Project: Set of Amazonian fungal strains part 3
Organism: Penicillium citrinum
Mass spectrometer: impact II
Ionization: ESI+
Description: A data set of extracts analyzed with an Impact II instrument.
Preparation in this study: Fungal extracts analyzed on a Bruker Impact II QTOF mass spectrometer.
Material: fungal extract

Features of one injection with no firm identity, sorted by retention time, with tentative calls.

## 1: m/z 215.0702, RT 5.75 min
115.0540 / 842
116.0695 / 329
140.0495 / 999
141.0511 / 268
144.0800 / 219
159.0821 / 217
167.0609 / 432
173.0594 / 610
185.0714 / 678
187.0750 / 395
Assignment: Mass differences fit CO to 187.0750, C2H2O to 173.0594. Fragments with one fitting formula: 115.0540 C9H7+.

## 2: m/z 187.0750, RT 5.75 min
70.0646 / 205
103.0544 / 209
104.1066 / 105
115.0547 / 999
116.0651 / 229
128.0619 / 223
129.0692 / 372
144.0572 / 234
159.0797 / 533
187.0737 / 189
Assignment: Mass differences fit CO to 159.0797. Fragments with one fitting formula: 129.0692 C10H9+, 115.0547 C9H7+, 103.0544 C8H7+, 70.0646 C4H8N+. Commonly read as 70.0646 (proline immonium), though other structures fit.

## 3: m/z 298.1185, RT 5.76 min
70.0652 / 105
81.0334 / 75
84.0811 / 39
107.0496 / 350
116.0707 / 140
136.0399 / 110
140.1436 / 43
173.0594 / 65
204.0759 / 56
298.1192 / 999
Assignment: Candidate ion formulas, none certain: C16H16N3O3+ 0.44. Fragments with one fitting formula: 116.0707 C5H10NO2+, 107.0496 C7H7O+, 84.0811 C5H10N+, 70.0652 C4H8N+. Commonly read as 70.0652 (proline immonium), though other structures fit.

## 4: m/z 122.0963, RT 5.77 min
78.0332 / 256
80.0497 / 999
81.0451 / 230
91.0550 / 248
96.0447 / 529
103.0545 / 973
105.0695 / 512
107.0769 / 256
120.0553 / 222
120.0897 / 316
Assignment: C8H12N+; most likely C8H11N as [M+H]+. No structure assigned. Some main peaks are unassigned, so the spectrum may be mixed.

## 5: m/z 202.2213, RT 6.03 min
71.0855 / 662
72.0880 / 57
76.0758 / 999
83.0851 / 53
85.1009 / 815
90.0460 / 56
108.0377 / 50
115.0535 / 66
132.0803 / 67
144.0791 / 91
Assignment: Unassigned.

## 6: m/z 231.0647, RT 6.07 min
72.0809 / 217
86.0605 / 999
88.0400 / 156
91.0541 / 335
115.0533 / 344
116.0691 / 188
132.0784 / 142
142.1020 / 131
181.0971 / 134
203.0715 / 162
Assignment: Mass differences fit CO to 203.0715. Fragments with one fitting formula: 91.0541 C7H7+, 88.0400 C3H6NO2+, 86.0605 C4H8NO+, 72.0809 C4H10N+. Commonly read as 91.0541 (benzyl or tropylium), though other structures fit.

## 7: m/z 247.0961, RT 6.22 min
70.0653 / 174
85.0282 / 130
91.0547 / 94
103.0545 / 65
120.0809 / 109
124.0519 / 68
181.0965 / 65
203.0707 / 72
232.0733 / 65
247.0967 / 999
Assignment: Fragments with one fitting formula: 103.0545 C8H7+, 91.0547 C7H7+, 85.0282 C4H5O2+, 70.0653 C4H8N+. Commonly read as 91.0547 (benzyl or tropylium), 70.0653 (proline immonium), though other structures fit.

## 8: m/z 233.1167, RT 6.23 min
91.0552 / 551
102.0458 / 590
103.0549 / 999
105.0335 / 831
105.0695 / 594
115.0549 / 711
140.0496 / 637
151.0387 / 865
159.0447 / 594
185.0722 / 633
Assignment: Fragments with one fitting formula: 115.0549 C9H7+, 105.0695 C8H9+, 103.0549 C8H7+, 91.0552 C7H7+. Commonly read as 91.0552 (benzyl or tropylium), though other structures fit.
